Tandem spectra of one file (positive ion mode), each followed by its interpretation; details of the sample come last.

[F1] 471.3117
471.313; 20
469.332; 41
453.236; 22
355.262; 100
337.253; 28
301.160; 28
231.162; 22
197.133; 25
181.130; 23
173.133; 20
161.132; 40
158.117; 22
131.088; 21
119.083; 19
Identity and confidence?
Best ion formula, uncertain: C29H43O5+. A better scan would help confirm this. RT = 272 s

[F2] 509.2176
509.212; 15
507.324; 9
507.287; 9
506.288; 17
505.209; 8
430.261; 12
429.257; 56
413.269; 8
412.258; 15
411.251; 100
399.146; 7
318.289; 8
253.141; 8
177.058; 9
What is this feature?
C24H38NaO8S+; most likely C24H38O8S as [M+Na]+. No structure assigned. Class: Steroids and steroid derivatives. RT = 275 s.
Fragment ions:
- 509.212: C24H38NaO8S+ precursor
- 412.258: C24H37NaO4+•
- 411.251: C24H36NaO4+ (H2O4S lost)
- 399.146: C19H27O7S+
- 253.141: C12H22NaO4+
- 177.058: C7H13O3S+

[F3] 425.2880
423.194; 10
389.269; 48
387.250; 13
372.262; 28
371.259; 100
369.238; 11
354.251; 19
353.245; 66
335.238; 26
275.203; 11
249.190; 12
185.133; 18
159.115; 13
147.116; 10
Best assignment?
Best ion formula, uncertain: C24H41O6+. RT = 277 s

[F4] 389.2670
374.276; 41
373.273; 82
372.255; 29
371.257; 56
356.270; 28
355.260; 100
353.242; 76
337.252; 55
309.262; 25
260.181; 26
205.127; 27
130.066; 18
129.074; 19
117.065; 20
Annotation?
Ion formula C24H37O4+; adduct and structure open. A better scan would help confirm this. RT = 279 s

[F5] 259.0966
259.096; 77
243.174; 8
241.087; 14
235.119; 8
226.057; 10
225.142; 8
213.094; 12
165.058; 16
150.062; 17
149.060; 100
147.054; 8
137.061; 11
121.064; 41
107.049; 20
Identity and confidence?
C15H15O4+; most likely C15H14O4 as [M+H]+. No structure assigned. RT = 282 s

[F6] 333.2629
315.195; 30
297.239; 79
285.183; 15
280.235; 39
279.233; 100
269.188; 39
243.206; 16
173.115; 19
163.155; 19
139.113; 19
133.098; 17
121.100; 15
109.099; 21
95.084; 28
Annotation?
Ion formula C18H37O5+; adduct and structure open. A better scan would help confirm this. RT = 284 s

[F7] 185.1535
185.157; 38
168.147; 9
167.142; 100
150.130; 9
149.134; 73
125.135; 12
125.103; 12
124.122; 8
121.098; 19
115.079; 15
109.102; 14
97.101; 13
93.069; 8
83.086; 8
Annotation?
Ion formula C11H21O2+; adduct and structure open. A better scan would help confirm this. RT = 285 s

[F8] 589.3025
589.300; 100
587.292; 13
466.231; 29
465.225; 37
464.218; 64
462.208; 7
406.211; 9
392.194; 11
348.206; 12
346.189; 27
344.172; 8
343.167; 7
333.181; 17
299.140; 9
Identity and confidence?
C33H41N4O6+; most likely C33H40N4O6 as [M+H]+. No structure assigned. Class: Tetrapyrroles and derivatives. RT = 285 s.
Chance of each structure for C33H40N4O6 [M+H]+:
- CC=C1C(=CC2=NC(=Cc3[nH]c(CC4NC(=O)C(CC)=C4C)c(C)c3CCC(=O)O)C(CCC(=O)O)=C2C)NC(=O)C1C (in silico), p=0.13
- something else, p=0.87
Fragment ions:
- 589.300: C33H41N4O6+ precursor
- 466.231: C26H32N3O5+
- 465.225: C28H33O6+
- 464.218: C26H30N3O5+
- 406.211: C24H28N3O3+
- 392.194: C23H26N3O3+
- 348.206: C22H26N3O+
- 346.189: C22H24N3O+
- 344.172: C19H24N2O4+•
- 343.167: C22H21N3O+•
- 333.181: C18H25N2O4+
- 299.140: C20H17N3+•

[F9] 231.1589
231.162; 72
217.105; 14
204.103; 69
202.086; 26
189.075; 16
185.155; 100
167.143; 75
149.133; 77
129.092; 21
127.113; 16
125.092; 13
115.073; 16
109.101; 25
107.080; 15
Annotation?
Mass differences fit CH2O2 + H2O to 167.143. Small ions: 167.143 C11H19O+, 109.101 C8H13+. RT = 287 s

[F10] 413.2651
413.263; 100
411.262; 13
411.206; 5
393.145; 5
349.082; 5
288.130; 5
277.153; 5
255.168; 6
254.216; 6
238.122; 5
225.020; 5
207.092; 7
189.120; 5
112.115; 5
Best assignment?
Best ion formula, uncertain: C24H38NaO4+. A better scan would help confirm this. RT = 289 s

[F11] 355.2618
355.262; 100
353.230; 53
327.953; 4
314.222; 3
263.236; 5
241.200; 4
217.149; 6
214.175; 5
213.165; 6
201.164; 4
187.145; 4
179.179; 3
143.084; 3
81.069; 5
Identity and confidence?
Best ion formula, uncertain: C24H35O2+. A better scan would help confirm this. RT = 292 s

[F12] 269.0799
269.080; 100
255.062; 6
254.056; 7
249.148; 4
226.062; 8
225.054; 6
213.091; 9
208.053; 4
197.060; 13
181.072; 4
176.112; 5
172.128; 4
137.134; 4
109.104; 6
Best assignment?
Ion formula C16H13O4+; adduct and structure open. A better scan would help confirm this. RT = 292 s

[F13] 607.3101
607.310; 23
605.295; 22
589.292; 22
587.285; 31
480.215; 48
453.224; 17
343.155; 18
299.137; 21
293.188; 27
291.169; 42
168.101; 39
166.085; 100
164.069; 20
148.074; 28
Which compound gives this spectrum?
Best ion formula, uncertain: C33H43N4O7+. A better scan would help confirm this. RT = 294 s.
Fragment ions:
- 607.310: C33H43N4O7+ precursor
- 480.215: C31H30NO4+
- 453.224: C25H31N3O5+•
- 343.155: C21H19N4O+
- 293.188: C19H23N3+•
- 291.169: C16H23N2O3+
- 168.101: C9H14NO2+
- 166.085: C7H10N4O+•
- 164.069: C7H8N4O+•
- 148.074: C9H10NO+

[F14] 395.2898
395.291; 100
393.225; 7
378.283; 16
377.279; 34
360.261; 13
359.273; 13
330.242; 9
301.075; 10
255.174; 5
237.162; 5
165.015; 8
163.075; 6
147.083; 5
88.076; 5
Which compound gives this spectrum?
Best ion formula, uncertain: C22H39N2O4+. RT = 295 s

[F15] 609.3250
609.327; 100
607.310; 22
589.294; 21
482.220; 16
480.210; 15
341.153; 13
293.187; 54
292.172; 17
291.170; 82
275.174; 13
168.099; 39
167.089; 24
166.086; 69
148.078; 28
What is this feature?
Best ion formula, uncertain: C33H45N4O7+. A better scan would help confirm this. RT = 295 s.
Chance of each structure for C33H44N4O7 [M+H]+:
- CCC1=C(C)C(Cc2[nH]c(Cc3[nH]c(CC4NC(=O)C(C)=C4CCO)c(C)c3CCC(=O)O)c(CCC(=O)O)c2C)NC1=O, p=0.19
- CC=C1C(=O)NC(Cc2[nH]c(Cc3[nH]c(=CC4NC(=O)C(C)C4CC)c(=CO)c3CCC(=O)O)c(CCC(=O)O)c2C)C1C, p=0.03
- CCC1C(=O)NC(Cc2[nH]c(Cc3[nH]c(C=C4NC(=O)C(C)C4CC)c(C)c3CCC(=O)O)c(CCC(=O)O)c2C)C1=CO, p=0.03
- something else, p=0.75
Fragment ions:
- 609.327: C33H45N4O7+ precursor
- 482.220: C30H30N2O4+•
- 480.210: C26H30N3O6+
- 341.153: C24H21O2+
- 293.187: C19H23N3+•
- 291.170: C16H23N2O3+
- 275.174: C16H23N2O2+
- 168.099: C7H12N4O+•
- 166.086: C9H12NO2+

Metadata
Source: Mus musculus
Instrument: maXis
Study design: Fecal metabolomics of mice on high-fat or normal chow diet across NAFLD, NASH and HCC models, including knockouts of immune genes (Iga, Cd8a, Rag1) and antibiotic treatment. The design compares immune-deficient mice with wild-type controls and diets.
This injection: extract: ethanol-water (9:1); method: reverse phase C18, ESI positive, maXis Impact HD; strain: FVB; time: 2-3 months; antibiotics: none; health: TGFbRflox/flox; material: feces; treatment: normal chow diet
Title: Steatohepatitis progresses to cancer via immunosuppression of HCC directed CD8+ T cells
